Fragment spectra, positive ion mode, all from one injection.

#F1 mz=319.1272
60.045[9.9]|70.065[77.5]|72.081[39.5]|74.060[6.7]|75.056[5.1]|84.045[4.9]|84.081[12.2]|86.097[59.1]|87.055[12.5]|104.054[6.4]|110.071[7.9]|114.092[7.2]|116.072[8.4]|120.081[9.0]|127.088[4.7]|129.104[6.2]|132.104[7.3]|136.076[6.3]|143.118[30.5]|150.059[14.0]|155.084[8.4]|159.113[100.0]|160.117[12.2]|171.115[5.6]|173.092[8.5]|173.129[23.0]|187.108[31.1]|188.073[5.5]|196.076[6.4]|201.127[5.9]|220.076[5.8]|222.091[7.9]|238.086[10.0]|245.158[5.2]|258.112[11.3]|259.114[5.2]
Small ions: 120.081 C8H10N+, 87.055 C3H7N2O+, 86.097 C5H12N+, 84.081 C5H10N+, 75.056 C2H7N2O+, 74.060 C3H8NO+, 72.081 C4H10N+, 70.065 C4H8N+, 60.045 C2H6NO+. Candidate ion formulas, none certain: C16H19N2O5+ (86% of fragment height). Eluted at 106 s.

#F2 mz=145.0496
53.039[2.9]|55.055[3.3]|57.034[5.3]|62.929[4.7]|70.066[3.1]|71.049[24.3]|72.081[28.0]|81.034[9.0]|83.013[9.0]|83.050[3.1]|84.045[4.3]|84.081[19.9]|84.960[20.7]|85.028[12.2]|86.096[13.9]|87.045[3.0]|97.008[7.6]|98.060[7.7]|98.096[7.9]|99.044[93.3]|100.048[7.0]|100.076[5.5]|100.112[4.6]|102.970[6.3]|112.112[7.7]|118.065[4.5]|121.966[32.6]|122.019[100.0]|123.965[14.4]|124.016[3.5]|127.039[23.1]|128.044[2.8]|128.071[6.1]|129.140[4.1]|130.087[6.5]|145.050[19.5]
Losses from the precursor: H2O to 127.039, CH2O2 to 99.044, C2H4O2 to 85.028, C2H2O3 to 71.049. Small ions: 85.028 C4H5O2+, 83.013 C4H3O2+, 57.034 C3H5O+. Eluted at 107 s.

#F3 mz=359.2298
70.065[34.6] (C4H8N+)|72.081[58.5] (C4H10N+)|83.060[10.9] (C4H7N2+)|84.044[16.3] (C4H6NO+)|84.081[14.5] (C5H10N+)|86.096[100.0] (C5H12N+)|87.101[4.7]|101.072[6.5] (C4H9N2O+)|102.055[5.9] (C4H8NO2+)|116.071[9.0] (C5H10NO2+)|118.086[29.9] (C5H12NO2+)|120.082[5.3]|129.066[8.3] (C5H9N2O2+)|129.102[15.0] (C6H13N2O+)|130.086[5.5] (C6H12NO2+)|132.102[43.2] (C6H14NO2+)|136.076[8.3] (C8H10NO+)|147.113[6.9] (C6H15N2O2+)|155.120[4.4]|157.100[4.7]|182.129[27.3] (C9H16N3O+)|183.113[38.0] (C9H15N2O2+)|185.165[12.6] (C10H21N2O+)|196.145[22.7] (C10H18N3O+)|197.129[20.4] (C10H17N2O2+)|199.181[9.5] (C11H23N2O+)|200.141[11.9]|201.124[12.3] (C9H17N2O3+)|210.124[11.6] (C10H16N3O2+)|213.127[4.6]|214.155[6.6] (C10H20N3O2+)|224.139[7.9] (C11H18N3O2+)|228.135[6.4] (C10H18N3O3+)|242.150[6.4] (C11H20N3O3+)|341.218[21.8] (C16H29N4O4+ (H2O lost))|342.225[5.0]
[M+H]+ of C16H30N4O5; a weak lead is Gln-Val-Leu, CC(C)CC(NC(=O)C(NC(=O)C(N)CCC(N)=O)C(C)C)C(=O)O or something close to it. Eluted at 107 s.
Possible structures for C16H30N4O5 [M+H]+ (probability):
  0.33 Gln-Val-Leu, CC(C)CC(NC(=O)C(NC(=O)C(N)CCC(N)=O)C(C)C)C(=O)O
  0.12 Gln-Val-Ile, CCC(C)C(NC(=O)C(NC(=O)C(N)CCC(N)=O)C(C)C)C(=O)O
  0.55 other

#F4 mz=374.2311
60.045[3.0]|70.065[21.5] (C4H8N+)|72.081[26.1] (C4H10N+)|84.045[4.7] (C4H6NO+)|84.081[12.3] (C5H10N+)|86.096[100.0] (C5H12N+)|87.100[7.4]|102.055[6.1] (C4H8NO2+)|110.072[3.7]|116.071[8.5] (C5H10NO2+)|120.081[6.3] (C8H10N+)|129.102[8.5] (C6H13N2O+)|130.052[4.4]|130.087[6.4] (C6H12NO2+)|136.078[4.8]|147.078[2.3]|147.113[6.5] (C6H15N2O2+)|148.061[10.2] (C5H10NO4+)|175.121[3.2]|188.073[2.5]|199.181[37.8] (C11H23N2O+)|200.185[5.6]|227.175[17.4] (C12H23N2O2+)|261.144[7.7] (C11H21N2O5+)|271.096[5.7]
[M+H]+ of C17H31N3O6; a weak lead is Ile-Ile-Glu, CCC(C)C(N)C(=O)NC(C(=O)NC(CCC(=O)O)C(=O)O)C(C)CC or something close to it. Eluted at 108 s.
Possible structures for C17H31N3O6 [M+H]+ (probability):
  0.16 Ile-Ile-Glu, CCC(C)C(N)C(=O)NC(C(=O)NC(CCC(=O)O)C(=O)O)C(C)CC
  0.10 Leu-Leu-Glu, CC(C)CC(N)C(=O)NC(CC(C)C)C(=O)NC(CCC(=O)O)C(=O)O
  0.07 Ile-Leu-Glu, CCC(C)C(N)C(=O)NC(CC(C)C)C(=O)NC(CCC(=O)O)C(=O)O
  0.05 Leu-Ile-Glu, CCC(C)C(NC(=O)C(N)CC(C)C)C(=O)NC(CCC(=O)O)C(=O)O
  0.62 other

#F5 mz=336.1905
55.055[5.5] (C4H7+)|60.045[5.5] (C2H6NO+)|70.065[57.2] (C4H8N+)|72.081[98.9] (C4H10N+)|74.060[12.8] (C3H8NO+)|84.044[14.1] (C4H6NO+)|84.081[32.3] (C5H10N+)|85.040[18.9] (C3H5N2O+)|86.097[100.0] (C5H12N+)|87.056[6.1] (C3H7N2O+)|90.056[5.9] (C3H8NO2+)|99.081[7.6] (C6H11O+)|101.072[6.4] (C4H9N2O+)|102.056[9.6] (C4H8NO2+)|110.071[15.1] (C5H8N3+)|116.072[11.1]|120.081[81.2] (C8H10N+)|121.086[6.3]|126.024[8.6]|129.102[23.4] (C6H13N2O+)|130.052[9.3]|130.087[11.1] (C6H12NO2+)|136.076[16.6] (C8H10NO+)|147.116[8.4] (C11H15+)|149.098[7.8]|153.092[5.7] (C9H13O2+)|171.151[6.6]|173.131[9.9] (C13H17+)|182.084[8.0]|189.126[6.4]|201.126[5.9]|219.149[29.2] (C13H19N2O+)|233.165[11.7] (C14H21N2O+)|234.127[5.9]|237.124[11.1] (C12H17N2O3+ (C5H9NO lost))|247.147[7.4]
[M+H]+ of C17H25N3O4; a weak lead is Gly-Leu-Phe, CC(C)CC(NC(=O)CN)C(=O)NC(Cc1ccccc1)C(=O)O or something close to it. Eluted at 109 s.
Possible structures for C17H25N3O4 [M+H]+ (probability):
  0.11 Gly-Leu-Phe, CC(C)CC(NC(=O)CN)C(=O)NC(Cc1ccccc1)C(=O)O
  0.05 Leu-Gly-Phe, CC(C)CC(N)C(=O)NCC(=O)NC(Cc1ccccc1)C(=O)O
  0.84 other

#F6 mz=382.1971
60.045[13.7] (C2H6NO+)|69.071[4.0]|70.065[67.5] (C4H8N+)|72.081[36.3] (C4H10N+)|73.085[3.9]|74.061[11.9] (C3H8NO+)|84.045[12.8] (C4H6NO+)|84.081[34.1] (C5H10N+)|86.097[100.0] (C5H12N+)|87.056[10.7] (C3H7N2O+)|87.101[4.4]|102.056[8.8] (C4H8NO2+)|110.071[32.7] (C5H8N3+)|116.071[24.2] (C5H10NO2+)|120.081[18.2] (C8H10N+)|127.087[28.1] (C6H11N2O+)|128.108[4.6] (C7H14NO+)|129.103[19.3] (C6H13N2O+)|130.088[9.7]|136.076[45.3] (C8H10NO+)|137.081[4.6]|140.070[8.2] (C7H10NO2+)|147.115[6.5]|155.082[21.6] (C7H11N2O2+)|165.057[9.5]|173.129[92.7] (C8H17N2O2+)|174.134[10.9]|182.084[24.2]|201.127[33.0] (C14H17O+)|207.115[4.3]|213.127[9.5] (C15H17O+)|229.155[16.1] (C11H21N2O3+)|237.127[9.3] (C17H17O+)|239.153[8.2] (C16H19N2+)|244.169[8.6] (C16H22NO+)|269.118[12.5] (C17H17O3+)
[M+H]+ of C18H27N3O6; a weak lead is Tyr-Thr-Val, CC(C)C(NC(=O)C(NC(=O)C(N)Cc1ccc(O)cc1)C(C)O)C(=O)O or something close to it. This scan alone may not settle the call. Eluted at 109 s.
Possible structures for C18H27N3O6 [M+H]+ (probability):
  0.37 Tyr-Thr-Val, CC(C)C(NC(=O)C(NC(=O)C(N)Cc1ccc(O)cc1)C(C)O)C(=O)O
  0.63 other

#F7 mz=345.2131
70.065[11.5] (C4H8N+)|72.081[34.2] (C4H10N+)|84.081[7.2] (C5H10N+)|85.040[8.7] (C3H5N2O+)|86.096[100.0] (C5H12N+)|87.056[4.6] (C3H7N2O+)|87.100[5.5]|89.060[5.4] (C4H9O2+)|104.053[3.3]|116.071[3.4]|118.088[4.1]|127.087[5.9] (C6H11N2O+)|129.102[6.3] (C6H13N2O+)|130.087[3.5]|132.102[3.6]|141.102[9.5] (C7H13N2O+)|155.120[3.5]|157.076[19.8] (C10H9N2+)|169.097[7.7] (C8H13N2O2+)|183.113[7.7] (C9H15N2O2+)|186.124[35.4] (C8H16N3O2+)|187.111[8.3]|187.130[5.2]|198.076[3.3]|199.181[11.8] (C11H23N2O+)|200.140[17.9] (C9H18N3O2+)|201.127[8.4]|203.082[56.6]|214.119[10.4] (C9H16N3O3+)|215.103[6.4] (C9H15N2O4+)|215.139[8.0] (C10H19N2O3+)|227.179[4.9]|228.134[12.1] (C10H18N3O3+)|229.121[4.0]|232.133[5.7] (C14H18NO2+)|287.164[3.5]
Likely formula C15H28N4O5 ([M+H]+, ion C15H29N4O5+). This scan alone may not settle the call. Eluted at 110 s.
Possible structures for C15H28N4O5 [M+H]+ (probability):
  0.15 Val-Asn-Ile, CCC(C)C(NC(=O)C(CC(N)=O)NC(=O)C(N)C(C)C)C(=O)O
  0.04 Val-Asn-Leu, CC(C)CC(NC(=O)C(CC(N)=O)NC(=O)C(N)C(C)C)C(=O)O
  0.81 other

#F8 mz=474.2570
70.065[29.9] (C4H8N+)|72.081[78.6] (C4H10N+)|84.045[12.3] (C4H6NO+)|84.082[9.3] (C5H10N+)|86.097[100.0] (C5H12N+)|87.056[6.3] (C3H7N2O+)|87.101[6.5]|97.028[16.7] (C5H5O2+)|101.072[6.0] (C4H9N2O+)|102.055[11.4] (C4H8NO2+)|110.071[10.1] (C5H8N3+)|116.072[7.7]|120.081[36.9] (C8H10N+)|126.057[5.7]|129.102[12.9] (C6H13N2O+)|132.104[7.0]|133.063[6.2]|136.076[29.8] (C8H10NO+)|143.120[16.8]|166.089[14.3]|169.099[6.0]|171.113[12.4] (C8H15N2O2+)|180.103[4.1] (C10H14NO2+)|183.116[7.9] (C14H15+)|187.111[7.8]|190.085[5.0]|197.132[7.4] (C15H17+)|201.124[11.8] (C9H17N2O3+)|214.119[10.4] (C9H16N3O3+)|215.103[9.8] (C9H15N2O4+)|215.142[10.8] (C15H19O+)|229.119[11.9] (C10H17N2O4+)|230.117[5.7] (C14H16NO2+)|243.138[14.9] (C16H19O2+)|244.097[6.5] (C14H14NO3+)|265.123[7.9]
Likely formula C20H35N5O8 ([M+H]+, ion C20H36N5O8+). This scan alone may not settle the call. Eluted at 110 s.

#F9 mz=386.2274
60.045[3.5] (C2H6NO+)|70.065[34.9] (C4H8N+)|72.081[24.6] (C4H10N+)|74.061[3.0] (C3H8NO+)|83.061[3.5] (C4H7N2+)|84.045[7.4] (C4H6NO+)|84.081[12.5] (C5H10N+)|86.096[33.1] (C5H12N+)|87.056[3.6] (C3H7N2O+)|95.061[6.3] (C5H7N2+)|102.056[3.3] (C4H8NO2+)|110.071[41.6] (C5H8N3+)|111.076[3.5]|112.087[6.4] (C5H10N3+)|113.072[3.3] (C5H9N2O+)|116.071[8.8] (C5H10NO2+)|120.082[4.0]|129.102[12.7] (C6H13N2O+)|130.088[3.9]|136.076[11.5] (C8H10NO+)|138.093[3.5]|143.120[4.0]|147.115[4.1]|152.073[4.5]|156.077[17.9] (C6H10N3O2+)|164.070[18.8] (C9H10NO2+)|173.129[6.1] (C8H17N2O2+)|175.121[3.8]|182.082[14.5] (C9H12NO3+)|215.143[3.3] (C15H19O+)|229.158[2.9] (C16H21O+)|272.176[3.9] (C16H22N3O+)|340.224[18.5] (C17H30N3O4+ (CH2O2 lost))|341.230[5.4]|342.245[3.1]|386.228[100.0] (precursor)
Likely formula C18H31N3O6 ([M+H]+, ion C18H32N3O6+). Eluted at 111 s.

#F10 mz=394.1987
56.050[3.2]|70.065[15.1] (C4H8N+)|72.081[11.2] (C4H10N+)|74.060[9.3] (C3H8NO+)|84.045[5.7] (C4H6NO+)|84.081[8.0] (C5H10N+)|86.097[100.0] (C5H12N+)|87.100[5.9]|101.071[9.1] (C4H9N2O+)|102.056[3.5]|110.071[5.6] (C5H8N3+)|116.071[7.4] (C5H10NO2+)|120.081[77.7] (C8H10N+)|121.084[7.7]|129.104[4.3]|136.076[12.1] (C8H10NO+)|142.123[7.1] (C8H16NO+)|143.119[3.9]|156.079[2.7]|165.057[3.7]|182.081[9.2] (C9H12NO3+)|187.144[61.2] (C9H19N2O2+)|198.094[2.8]|203.106[4.5] (C13H15O2+)|215.139[21.2] (C10H19N2O3+)|231.101[2.5]|233.165[34.6] (C14H21N2O+)|234.116[3.8]|234.168[8.3]|253.131[2.4]|261.159[9.7] (C15H21N2O2+)|262.167[2.6]|281.113[9.1] (C13H17N2O5+)|283.129[5.9] (C13H19N2O5+)|341.155[5.9]|359.167[3.1]
Likely formula C19H27N3O6 ([M+H]+, ion C19H28N3O6+). Eluted at 112 s.
Possible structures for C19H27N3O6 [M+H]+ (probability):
  0.24 Ile-Phe-Asp, CCC(C)C(N)C(=O)NC(Cc1ccccc1)C(=O)NC(CC(=O)O)C(=O)O
  0.05 Leu-Phe-Asp, CC(C)CC(N)C(=O)NC(Cc1ccccc1)C(=O)NC(CC(=O)O)C(=O)O
  0.71 other

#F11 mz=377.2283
70.065[59.1] (C4H8N+)|72.081[30.8] (C4H10N+)|74.060[6.4] (C3H8NO+)|81.034[4.5] (C5H5O+)|84.045[4.3] (C4H6NO+)|84.081[8.2] (C5H10N+)|86.096[59.0] (C5H12N+)|87.100[4.5]|96.044[12.1] (C5H6NO+)|110.071[5.6]|114.091[44.0] (C6H12NO+)|116.071[6.7] (C5H10NO2+)|120.081[8.0] (C8H10N+)|129.102[5.6] (C6H13N2O+)|136.076[12.9] (C8H10NO+)|164.107[45.6] (C10H14NO+)|165.111[6.5]|166.123[17.2] (C10H16NO+)|182.118[10.2] (C10H16NO2+)|200.131[31.2]|201.134[4.3]|210.113[7.8]|215.139[21.5] (C10H19N2O3+)|217.155[7.3] (C10H21N2O3+)|218.142[4.2]|231.097[5.2] (C9H15N2O5+)|233.129[5.4]|255.170[4.8] (C13H23N2O3+)|259.165[27.8] (C12H23N2O4+)|277.195[9.4]|295.169[5.1]|323.160[4.6]|323.196[100.0] (C17H27N2O4+ (3 H2O lost))|324.200[25.3]|341.207[9.7] (C17H29N2O5+ (2 H2O lost))|359.219[5.8] (C17H31N2O6+ (H2O lost))
Likely formula C17H32N2O7 ([M+H]+, ion C17H33N2O7+). Eluted at 112 s.

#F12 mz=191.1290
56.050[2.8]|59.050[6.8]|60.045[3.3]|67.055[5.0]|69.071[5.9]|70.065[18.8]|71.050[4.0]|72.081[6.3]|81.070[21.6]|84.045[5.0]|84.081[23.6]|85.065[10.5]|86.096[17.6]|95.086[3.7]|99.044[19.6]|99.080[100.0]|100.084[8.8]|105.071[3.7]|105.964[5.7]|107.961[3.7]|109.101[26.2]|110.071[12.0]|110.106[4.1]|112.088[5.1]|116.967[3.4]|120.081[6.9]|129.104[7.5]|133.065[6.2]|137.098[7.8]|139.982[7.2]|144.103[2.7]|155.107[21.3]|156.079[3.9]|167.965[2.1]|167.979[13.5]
Small ions: 120.081 C8H10N+, 86.096 C5H12N+, 84.081 C5H10N+, 70.065 C4H8N+, 69.071 C5H9+, 59.050 C3H7O+. Eluted at 113 s.

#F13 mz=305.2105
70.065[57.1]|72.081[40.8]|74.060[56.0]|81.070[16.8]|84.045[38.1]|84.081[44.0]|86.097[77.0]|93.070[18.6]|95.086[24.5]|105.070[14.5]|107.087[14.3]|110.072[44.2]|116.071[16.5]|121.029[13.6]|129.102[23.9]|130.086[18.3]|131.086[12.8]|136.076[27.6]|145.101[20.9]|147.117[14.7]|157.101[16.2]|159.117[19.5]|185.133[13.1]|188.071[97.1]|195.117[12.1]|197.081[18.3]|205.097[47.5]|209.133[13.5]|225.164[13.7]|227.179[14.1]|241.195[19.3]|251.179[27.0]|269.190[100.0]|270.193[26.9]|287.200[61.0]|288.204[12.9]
Losses from the precursor: H2O to 287.200, 2 H2O to 269.190, 3 H2O to 251.179, CH2O2 + H2O to 241.195. Small ions: 159.117 C12H15+, 157.101 C12H13+, 147.117 C11H15+, 145.101 C11H13+, 131.086 C10H11+, 107.087 C8H11+, 105.070 C8H9+, 95.086 C7H11+, 93.070 C7H9+, 86.097 C5H12N+, 84.081 C5H10N+, 84.045 C4H6NO+, 81.070 C6H9+, 74.060 C3H8NO+, 72.081 C4H10N+, 70.065 C4H8N+. Eluted at 113 s.

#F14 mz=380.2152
60.045[11.1] (C2H6NO+)|70.065[43.5] (C4H8N+)|72.081[76.2] (C4H10N+)|73.085[6.6]|74.060[12.0] (C3H8NO+)|84.044[13.1] (C4H6NO+)|84.081[19.6] (C5H10N+)|86.097[100.0] (C5H12N+)|87.055[10.3] (C3H7N2O+)|102.056[6.3] (C4H8NO2+)|110.072[24.5] (C5H8N3+)|114.091[22.3] (C6H12NO+)|116.071[17.2] (C5H10NO2+)|120.081[22.9] (C8H10N+)|129.102[22.3] (C6H13N2O+)|130.088[9.3]|136.076[69.9] (C8H10NO+)|165.057[6.6]|171.150[15.3] (C9H19N2O+)|173.131[54.2] (C13H17+)|182.084[17.4]|199.148[6.4] (C15H19+)|201.127[21.3] (C14H17O+)|215.143[6.2] (C15H19O+)|235.148[21.2] (C18H19+)|259.169[12.1] (C17H23O2+)|265.159[24.5]|268.130[9.6] (C12H18N3O4+)|269.116[6.2] (C17H17O3+)|269.190[13.8]|281.154[6.2]|282.143[10.0] (C13H20N3O4+ (C6H10O lost))|283.173[8.1]|287.201[12.5]|311.165[12.3]|329.176[13.4]
[M+H]+ of C19H29N3O5; a weak lead is Val-Val-Tyr, CC(C)C(N)C(=O)NC(C(=O)NC(Cc1ccc(O)cc1)C(=O)O)C(C)C or something close to it. Class: Polypeptides. This scan alone may not settle the call. Eluted at 113 s.
Possible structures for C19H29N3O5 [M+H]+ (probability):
  0.51 Val-Val-Tyr, CC(C)C(N)C(=O)NC(C(=O)NC(Cc1ccc(O)cc1)C(=O)O)C(C)C
  0.49 other

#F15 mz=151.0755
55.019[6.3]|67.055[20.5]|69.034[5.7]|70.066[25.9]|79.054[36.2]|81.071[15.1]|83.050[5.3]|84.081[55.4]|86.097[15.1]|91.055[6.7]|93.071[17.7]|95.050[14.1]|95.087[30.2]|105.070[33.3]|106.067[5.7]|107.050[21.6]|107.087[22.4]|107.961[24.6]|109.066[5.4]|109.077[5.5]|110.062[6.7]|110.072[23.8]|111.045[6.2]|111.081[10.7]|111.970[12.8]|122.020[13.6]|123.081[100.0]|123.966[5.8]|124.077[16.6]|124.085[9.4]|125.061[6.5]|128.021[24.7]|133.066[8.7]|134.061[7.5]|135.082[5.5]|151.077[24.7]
Losses from the precursor: CO to 123.081, CO2 to 107.087, CH2O2 to 105.070. Small ions: 125.061 C7H9O2+, 111.045 C6H7O2+, 109.077 C6H9N2+, 109.066 C7H9O+, 107.087 C8H11+, 107.050 C7H7O+, 105.070 C8H9+, 95.087 C7H11+, 95.050 C6H7O+, 93.071 C7H9+, 91.055 C7H7+, 86.097 C5H12N+, 83.050 C5H7O+, 81.071 C6H9+, 79.054 C6H7+, 70.066 C4H8N+, 67.055 C5H7+, 55.019 C3H3O+. Eluted at 114 s.

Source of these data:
Organism or sample type: Mus musculus
Instrument: Q-Exactive
Preparation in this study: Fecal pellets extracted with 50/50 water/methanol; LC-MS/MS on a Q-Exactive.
Sample metadata: genotype: LDLR knockout; dose: 8 weeks; time: collection 9; extract: 50/50 water/methanol; cage: 4; setting: On counter; medium: high-fat diet; latitude and longitude as deposited: 32.84 N, 117.26 W; treatment: room air control; material: feces
Data set: Mouse Fecal Metabolites
MassIVE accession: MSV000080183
